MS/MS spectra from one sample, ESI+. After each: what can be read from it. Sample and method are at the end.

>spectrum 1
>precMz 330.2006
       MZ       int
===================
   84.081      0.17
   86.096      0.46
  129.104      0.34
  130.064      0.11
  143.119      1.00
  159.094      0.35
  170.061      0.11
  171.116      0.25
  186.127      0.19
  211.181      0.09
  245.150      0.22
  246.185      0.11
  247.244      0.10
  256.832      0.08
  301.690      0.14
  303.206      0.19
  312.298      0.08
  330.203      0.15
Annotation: Fragments with one fitting formula: 86.096 C5H12N+, 84.081 C5H10N+. Commonly read as 86.096 (leucine or isoleucine immonium), 84.081 (lysine or pipecolate immonium), though other structures fit. RT = 174 s

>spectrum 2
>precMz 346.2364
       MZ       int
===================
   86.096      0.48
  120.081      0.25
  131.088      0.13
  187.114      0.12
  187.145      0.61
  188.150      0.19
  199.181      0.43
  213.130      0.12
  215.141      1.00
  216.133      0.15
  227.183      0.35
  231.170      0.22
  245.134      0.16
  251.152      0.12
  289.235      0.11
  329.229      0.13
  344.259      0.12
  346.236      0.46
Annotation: Ion C16H32N3O5+, likely [M+H]+ of C16H31N3O5; structure open. This scan alone may not settle the call. (p = 0.89). RT = 159 s.
Fragment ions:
m/z 86.096 C5H12N+
m/z 120.081 C8H10N+
m/z 187.145 C9H19N2O2+ (loss of C7H13NO3)
m/z 199.181 C11H23N2O+ (loss of C5H9NO4)
m/z 216.133 C9H18N3O3+ (loss of C7H14O2)
m/z 231.170 C11H23N2O3+ (loss of C5H9NO2)
m/z 346.236 precursor

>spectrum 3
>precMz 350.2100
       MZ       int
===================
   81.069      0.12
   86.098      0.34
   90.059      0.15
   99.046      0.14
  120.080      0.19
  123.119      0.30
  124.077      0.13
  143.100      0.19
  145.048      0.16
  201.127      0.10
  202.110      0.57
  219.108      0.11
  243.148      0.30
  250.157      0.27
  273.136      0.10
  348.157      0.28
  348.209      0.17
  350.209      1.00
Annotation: Tentative composition C18H28N3O4+. This scan alone may not settle the call. (p = 0.87). RT = 168 s.
Possible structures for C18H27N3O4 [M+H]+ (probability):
0.11 Leu-Ala-Phe, CC(C)CC(N)C(=O)NC(C)C(=O)NC(Cc1ccccc1)C(=O)O
0.08 Ala-Leu-Phe, CC(C)CC(NC(=O)C(C)N)C(=O)NC(Cc1ccccc1)C(=O)O
0.08 Ala-Ile-Phe, CCC(C)C(NC(=O)C(C)N)C(=O)NC(Cc1ccccc1)C(=O)O
0.07 Ile-Ala-Phe, CCC(C)C(N)C(=O)NC(C)C(=O)NC(Cc1ccccc1)C(=O)O
0.66 something else
Fragment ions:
m/z 81.069 C6H9+
m/z 86.098 C5H12N+
m/z 120.080 C8H10N+
m/z 124.077 C7H10NO+
m/z 201.127 C14H17O+ (loss of C4H11N3O3)
m/z 243.148 C15H19N2O+ (loss of C3H9NO3)
m/z 250.157 C13H20N3O2+ (loss of C5H8O2)
m/z 350.209 precursor

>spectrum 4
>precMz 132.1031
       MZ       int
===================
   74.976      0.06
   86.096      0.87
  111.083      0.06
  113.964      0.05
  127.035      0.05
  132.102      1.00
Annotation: Ion C6H14NO2+, likely [M+H]+ of C6H13NO2; structure open. Likely class: Carboxylic acids and derivatives. (p = 0.83). RT = 171 s.
Possible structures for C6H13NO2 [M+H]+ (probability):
0.30 Isoleucine, CCC(C)C(N)C(=O)O
0.04 Leucine, CC(C)CC(N)C(=O)O
0.66 something else
Fragment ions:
m/z 86.096 C5H12N+ (loss of CH2O2)
m/z 132.102 precursor

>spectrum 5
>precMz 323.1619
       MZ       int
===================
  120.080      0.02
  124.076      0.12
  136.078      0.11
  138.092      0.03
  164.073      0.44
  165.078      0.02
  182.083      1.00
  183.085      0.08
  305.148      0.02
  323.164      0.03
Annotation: Tentative composition C16H23N2O5+. Some main peaks are unassigned, so the spectrum may be mixed. RT = 165 s

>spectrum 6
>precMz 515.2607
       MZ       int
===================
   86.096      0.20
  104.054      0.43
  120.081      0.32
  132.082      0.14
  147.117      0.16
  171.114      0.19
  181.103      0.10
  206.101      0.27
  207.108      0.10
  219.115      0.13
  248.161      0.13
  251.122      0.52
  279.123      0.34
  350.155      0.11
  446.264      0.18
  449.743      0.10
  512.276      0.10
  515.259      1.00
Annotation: Fragments with one fitting formula: 120.081 C8H10N+, 86.096 C5H12N+. Commonly read as 120.081 (phenylalanine immonium), 86.096 (leucine or isoleucine immonium), though other structures fit. RT = 176 s

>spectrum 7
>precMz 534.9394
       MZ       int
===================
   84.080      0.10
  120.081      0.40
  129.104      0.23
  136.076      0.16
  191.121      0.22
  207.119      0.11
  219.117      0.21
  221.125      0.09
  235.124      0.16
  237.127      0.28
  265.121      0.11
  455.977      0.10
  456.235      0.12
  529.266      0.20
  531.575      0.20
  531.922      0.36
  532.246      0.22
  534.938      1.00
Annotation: Fragments with one fitting formula: 84.080 C5H10N+. Commonly read as 84.080 (lysine or pipecolate immonium), though other structures fit. RT = 178 s

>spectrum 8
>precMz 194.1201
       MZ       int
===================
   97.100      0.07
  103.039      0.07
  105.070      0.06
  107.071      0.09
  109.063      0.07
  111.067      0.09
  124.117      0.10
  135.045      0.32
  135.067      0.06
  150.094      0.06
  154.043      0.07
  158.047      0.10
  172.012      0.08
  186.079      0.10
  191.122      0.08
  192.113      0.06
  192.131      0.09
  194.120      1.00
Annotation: Losses from the precursor: C3H9N to 135.045. RT = 181 s

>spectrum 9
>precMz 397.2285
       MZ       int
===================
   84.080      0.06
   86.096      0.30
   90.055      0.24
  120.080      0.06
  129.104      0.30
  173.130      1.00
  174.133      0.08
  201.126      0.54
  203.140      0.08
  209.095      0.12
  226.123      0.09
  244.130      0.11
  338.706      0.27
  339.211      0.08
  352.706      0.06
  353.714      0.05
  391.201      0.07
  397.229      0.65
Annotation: Fragments with one fitting formula: 90.055 C3H8NO2+, 86.096 C5H12N+, 84.080 C5H10N+. Commonly read as 86.096 (leucine or isoleucine immonium), though other structures fit. RT = 180 s

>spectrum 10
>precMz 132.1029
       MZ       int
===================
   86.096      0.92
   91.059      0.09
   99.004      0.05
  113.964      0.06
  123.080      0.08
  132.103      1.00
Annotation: Ion C6H14NO2+, likely [M+H]+ of C6H13NO2; structure open. Likely class: Carboxylic acids and derivatives. (p = 0.75). RT = 174 s.
Fragment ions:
m/z 86.096 C5H12N+ (loss of CH2O2)
m/z 132.103 precursor

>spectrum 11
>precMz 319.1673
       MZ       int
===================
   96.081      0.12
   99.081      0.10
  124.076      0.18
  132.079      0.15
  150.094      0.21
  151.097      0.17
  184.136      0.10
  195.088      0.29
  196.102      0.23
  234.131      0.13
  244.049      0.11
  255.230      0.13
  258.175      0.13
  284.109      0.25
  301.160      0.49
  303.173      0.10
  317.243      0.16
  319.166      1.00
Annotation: Tentative composition C17H23N2O4+. This scan alone may not settle the call. RT = 181 s

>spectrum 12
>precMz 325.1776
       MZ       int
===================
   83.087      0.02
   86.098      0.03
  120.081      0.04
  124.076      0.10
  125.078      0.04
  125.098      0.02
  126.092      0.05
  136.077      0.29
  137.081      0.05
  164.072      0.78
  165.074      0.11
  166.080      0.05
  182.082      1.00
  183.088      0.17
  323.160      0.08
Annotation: Tentative composition C16H25N2O5+. The call may need more than this one scan. (p = 0.72). RT = 164 s.
Fragment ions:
m/z 124.076 C7H10NO+
m/z 126.092 C7H12NO+ (loss of C9H13NO4)
m/z 136.077 C8H10NO+ (loss of C8H15NO4)
m/z 182.082 C9H12NO3+ (loss of C7H13NO2)

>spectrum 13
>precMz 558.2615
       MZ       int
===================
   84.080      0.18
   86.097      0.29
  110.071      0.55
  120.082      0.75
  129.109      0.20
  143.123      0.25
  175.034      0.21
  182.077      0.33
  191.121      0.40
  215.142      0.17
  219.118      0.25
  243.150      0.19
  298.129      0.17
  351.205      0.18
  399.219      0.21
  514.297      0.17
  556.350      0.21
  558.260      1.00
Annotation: Fragments with one fitting formula: 86.097 C5H12N+, 84.080 C5H10N+. Commonly read as 86.097 (leucine or isoleucine immonium), 84.080 (lysine or pipecolate immonium), though other structures fit. RT = 166 s

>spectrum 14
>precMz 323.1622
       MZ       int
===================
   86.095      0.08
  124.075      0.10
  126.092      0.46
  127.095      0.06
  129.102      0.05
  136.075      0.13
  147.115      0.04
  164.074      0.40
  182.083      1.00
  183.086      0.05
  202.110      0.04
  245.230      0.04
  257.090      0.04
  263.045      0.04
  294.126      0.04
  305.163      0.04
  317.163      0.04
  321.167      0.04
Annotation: Tentative composition C16H23N2O5+. This scan alone may not settle the call. (p = 0.81). RT = 169 s.
Fragment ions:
m/z 86.095 C5H12N+
m/z 124.075 C7H10NO+ (loss of C9H13NO4)
m/z 126.092 C7H12NO+ (loss of C9H11NO4)
m/z 129.102 C6H13N2O+ (loss of C10H10O4)
m/z 136.075 C8H10NO+ (loss of C8H13NO4)
m/z 147.115 C11H15+ (loss of C5H8N2O5)
m/z 182.083 C9H12NO3+ (loss of C7H11NO2)

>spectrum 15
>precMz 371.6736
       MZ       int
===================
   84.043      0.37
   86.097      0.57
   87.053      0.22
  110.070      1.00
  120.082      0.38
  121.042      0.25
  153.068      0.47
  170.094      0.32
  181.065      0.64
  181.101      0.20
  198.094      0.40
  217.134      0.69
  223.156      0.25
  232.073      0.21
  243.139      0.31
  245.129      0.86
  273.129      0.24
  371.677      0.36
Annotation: Fragments with one fitting formula: 86.097 C5H12N+. Commonly read as 86.097 (leucine or isoleucine immonium), though other structures fit. RT = 164 s

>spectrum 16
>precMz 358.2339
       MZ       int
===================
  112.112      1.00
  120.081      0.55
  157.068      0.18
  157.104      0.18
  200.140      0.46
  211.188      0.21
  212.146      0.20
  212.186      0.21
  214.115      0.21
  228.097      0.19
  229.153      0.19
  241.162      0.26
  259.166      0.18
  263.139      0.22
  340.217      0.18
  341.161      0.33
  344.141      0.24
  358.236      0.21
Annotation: Fragments with one fitting formula: 120.081 C8H10N+, 112.112 C7H14N+. Commonly read as 120.081 (phenylalanine immonium), though other structures fit. RT = 164 s

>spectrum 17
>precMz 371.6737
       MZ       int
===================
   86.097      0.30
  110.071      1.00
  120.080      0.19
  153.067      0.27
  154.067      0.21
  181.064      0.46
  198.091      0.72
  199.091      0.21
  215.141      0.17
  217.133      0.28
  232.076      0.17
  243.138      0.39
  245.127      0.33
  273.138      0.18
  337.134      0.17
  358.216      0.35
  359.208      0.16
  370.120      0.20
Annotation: Fragments with one fitting formula: 86.097 C5H12N+. Commonly read as 86.097 (leucine or isoleucine immonium), though other structures fit. RT = 166 s

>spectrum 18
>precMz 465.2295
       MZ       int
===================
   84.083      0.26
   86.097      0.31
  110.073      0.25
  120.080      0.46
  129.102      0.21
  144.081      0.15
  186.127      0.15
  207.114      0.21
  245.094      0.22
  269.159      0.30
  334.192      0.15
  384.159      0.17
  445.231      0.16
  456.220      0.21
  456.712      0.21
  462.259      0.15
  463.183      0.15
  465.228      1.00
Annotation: Fragments with one fitting formula: 144.081 C10H10N+, 86.097 C5H12N+, 84.083 C5H10N+. Commonly read as 86.097 (leucine or isoleucine immonium), 84.083 (lysine or pipecolate immonium), though other structures fit. RT = 168 s

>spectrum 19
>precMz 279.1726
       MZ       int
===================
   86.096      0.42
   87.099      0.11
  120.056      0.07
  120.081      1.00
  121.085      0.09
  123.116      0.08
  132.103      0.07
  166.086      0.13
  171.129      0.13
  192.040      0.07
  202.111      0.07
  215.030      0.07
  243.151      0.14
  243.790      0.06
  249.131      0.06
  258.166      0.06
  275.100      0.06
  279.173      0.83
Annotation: Tentatively H-Leu-Phe-OH, CC(C)CC(N)C(=O)NC(Cc1ccccc1)C(=O)O or a related isomer (C15H22N2O3, [M+H]+). Likely class: Carboxylic acids and derivatives. (p = 0.58). RT = 160 s.
Possible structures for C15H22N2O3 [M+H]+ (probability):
0.14 H-Leu-Phe-OH, CC(C)CC(N)C(=O)NC(Cc1ccccc1)C(=O)O
0.86 something else
Fragment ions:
m/z 86.096 C5H12N+ (loss of C10H11NO3)
m/z 120.081 C8H10N+ (loss of C7H13NO3)
m/z 123.116 C9H15+ (loss of C6H8N2O3)
m/z 132.103 C6H14NO2+ (loss of C9H9NO)
m/z 166.086 C9H12NO2+ (loss of C6H11NO)
m/z 243.151 C15H19N2O+ (loss of 2 H2O)
m/z 279.173 precursor

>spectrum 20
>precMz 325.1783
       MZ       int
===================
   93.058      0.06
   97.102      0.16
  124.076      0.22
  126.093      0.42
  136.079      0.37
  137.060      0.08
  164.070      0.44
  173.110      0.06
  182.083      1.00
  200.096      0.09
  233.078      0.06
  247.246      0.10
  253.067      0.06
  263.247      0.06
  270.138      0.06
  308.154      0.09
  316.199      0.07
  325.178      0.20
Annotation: Tentative composition C16H25N2O5+. The call may need more than this one scan. (p = 0.62). RT = 170 s.
Fragment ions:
m/z 97.102 C7H13+
m/z 124.076 C7H10NO+
m/z 137.060 C8H9O2+ (loss of C8H16N2O3)
m/z 164.070 C9H10NO2+ (loss of C7H15NO3)
m/z 182.083 C9H12NO3+ (loss of C7H13NO2)
m/z 325.178 precursor

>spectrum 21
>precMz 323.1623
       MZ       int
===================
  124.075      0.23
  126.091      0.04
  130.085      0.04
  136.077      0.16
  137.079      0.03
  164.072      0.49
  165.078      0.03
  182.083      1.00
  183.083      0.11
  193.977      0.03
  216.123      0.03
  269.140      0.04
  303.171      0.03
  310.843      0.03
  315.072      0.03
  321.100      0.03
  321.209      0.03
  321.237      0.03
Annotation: Tentative composition C16H23N2O5+. This scan alone may not settle the call. Some main peaks are unassigned, so the spectrum may be mixed. RT = 168 s

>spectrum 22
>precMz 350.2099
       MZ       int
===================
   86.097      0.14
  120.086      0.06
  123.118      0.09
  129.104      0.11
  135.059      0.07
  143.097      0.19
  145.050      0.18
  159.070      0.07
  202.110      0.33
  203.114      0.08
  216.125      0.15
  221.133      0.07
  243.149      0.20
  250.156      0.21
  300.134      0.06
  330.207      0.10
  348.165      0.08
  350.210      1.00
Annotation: Ion C18H28N3O4+, likely [M+H]+ of C18H27N3O4; structure open. This scan alone may not settle the call. (p = 0.72). RT = 166 s.
Possible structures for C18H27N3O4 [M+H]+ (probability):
0.11 Leu-Ala-Phe, CC(C)CC(N)C(=O)NC(C)C(=O)NC(Cc1ccccc1)C(=O)O
0.08 Ala-Leu-Phe, CC(C)CC(NC(=O)C(C)N)C(=O)NC(Cc1ccccc1)C(=O)O
0.08 Ala-Ile-Phe, CCC(C)C(NC(=O)C(C)N)C(=O)NC(Cc1ccccc1)C(=O)O
0.07 Ile-Ala-Phe, CCC(C)C(N)C(=O)NC(C)C(=O)NC(Cc1ccccc1)C(=O)O
0.66 something else
Fragment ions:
m/z 86.097 C5H12N+
m/z 123.118 C9H15+
m/z 145.050 C6H9O4+
m/z 216.125 C10H18NO4+ (loss of C8H10N2)
m/z 221.133 C17H17+ (loss of CH11N3O4)
m/z 243.149 C15H19N2O+ (loss of C3H9NO3)
m/z 250.156 C13H20N3O2+ (loss of C5H8O2)
m/z 350.210 precursor

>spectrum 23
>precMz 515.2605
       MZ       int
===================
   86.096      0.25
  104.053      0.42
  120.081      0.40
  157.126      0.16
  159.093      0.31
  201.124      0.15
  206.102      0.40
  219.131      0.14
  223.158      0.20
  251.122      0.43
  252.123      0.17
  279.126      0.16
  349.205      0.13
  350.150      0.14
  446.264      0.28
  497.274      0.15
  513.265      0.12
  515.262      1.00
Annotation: Fragments with one fitting formula: 86.096 C5H12N+. Commonly read as 86.096 (leucine or isoleucine immonium), though other structures fit. RT = 178 s

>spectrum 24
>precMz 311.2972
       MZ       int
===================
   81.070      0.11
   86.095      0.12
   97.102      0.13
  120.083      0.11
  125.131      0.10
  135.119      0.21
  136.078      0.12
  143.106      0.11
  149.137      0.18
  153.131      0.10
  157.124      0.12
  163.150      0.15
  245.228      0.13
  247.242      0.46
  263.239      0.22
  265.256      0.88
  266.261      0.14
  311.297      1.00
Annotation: Losses from the precursor: C2H6O to 265.256. Fragments with one fitting formula: 97.102 C7H13+, 86.095 C5H12N+, 81.070 C6H9+. RT = 161 s

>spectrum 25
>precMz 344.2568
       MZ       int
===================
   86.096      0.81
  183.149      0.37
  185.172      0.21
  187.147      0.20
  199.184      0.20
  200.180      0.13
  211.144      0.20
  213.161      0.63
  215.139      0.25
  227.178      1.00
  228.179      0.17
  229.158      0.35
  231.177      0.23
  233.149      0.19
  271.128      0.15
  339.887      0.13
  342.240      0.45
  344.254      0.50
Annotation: Tentative composition C17H34N3O4+. This scan alone may not settle the call. (p = 0.76). RT = 161 s.
Fragment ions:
m/z 86.096 C5H12N+
m/z 183.149 C10H19N2O+ (loss of C7H15NO3)
m/z 187.147 C14H19+ (loss of C3H15N3O4)
m/z 211.144 C11H19N2O2+ (loss of C6H15NO2)
m/z 213.161 C11H21N2O2+ (loss of C6H13NO2)
m/z 215.139 C10H19N2O3+ (loss of C7H15NO)
m/z 229.158 C16H21O+ (loss of CH13N3O3)
m/z 233.149 C10H21N2O4+ (loss of C7H13N)
m/z 344.254 precursor

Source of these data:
Organism: Mus musculus
Mass spectrometer: maXis
Preparation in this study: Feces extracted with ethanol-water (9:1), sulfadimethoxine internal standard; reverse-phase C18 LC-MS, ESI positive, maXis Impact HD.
Treatment: high-fat diet
Material: feces
Antibiotics: none
Genotype: Cd8a knockout
Extract: ethanol-water (9:1)
Method: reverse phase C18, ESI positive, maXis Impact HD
Time: 11 months
Strain: C57Bl/6
Health: NASH, HCC, CD8KO
Title: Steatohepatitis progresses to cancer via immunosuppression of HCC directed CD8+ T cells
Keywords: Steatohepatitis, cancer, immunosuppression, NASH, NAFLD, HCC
